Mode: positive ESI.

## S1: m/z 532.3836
strong (>30%): 532.3832 [C28H54NO8+ precursor]
medium (5-30%): 233.1882 277.2162 [C18H29O2+] 403.2300 515.3576 [C28H51O8+]
weak (<5%): 121.0668 133.0838 165.0882 209.1171 [C12H17O3+] 321.2462
What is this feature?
Tentatively CC(C)(C)CC(C)(C)c1ccc(OCCOCCOCCOCCOCCOCCOCCO)cc1 (C28H50O8, [M+NH4]+). A better scan would help confirm this. tR 70 s.
Candidates for C28H50O8 [M+NH4]+, with the chance of each: CC(C)(C)CC(C)(C)c1ccc(OCCOCCOCCOCCOCCOCCOCCO)cc1 0.67; CCCCCC(C)(C)c1ccc(OCCOCCOCCOCCOCCOCCOCCO)cc1 0.04; other 0.29

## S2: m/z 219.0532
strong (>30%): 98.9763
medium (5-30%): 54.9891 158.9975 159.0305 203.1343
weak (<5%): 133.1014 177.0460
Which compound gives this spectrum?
Reads as metal adduct ion. tR 72 s.

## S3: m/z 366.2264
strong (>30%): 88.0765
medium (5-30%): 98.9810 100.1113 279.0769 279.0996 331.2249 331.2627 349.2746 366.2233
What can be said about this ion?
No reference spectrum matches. Candidate ion formulas, none certain: C20H32NO5+, score 0.22. By mass alone: 100.1113 C6H14N+, 88.0765 C4H10NO+. tR 72 s.

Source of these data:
Source: Homo sapiens
Method: QTOF positive mode
Material: blood plasma
Clinical group: treatment-resistant depression
Treatment: electroconvulsive therapy
Time: baseline before first ECT
Project: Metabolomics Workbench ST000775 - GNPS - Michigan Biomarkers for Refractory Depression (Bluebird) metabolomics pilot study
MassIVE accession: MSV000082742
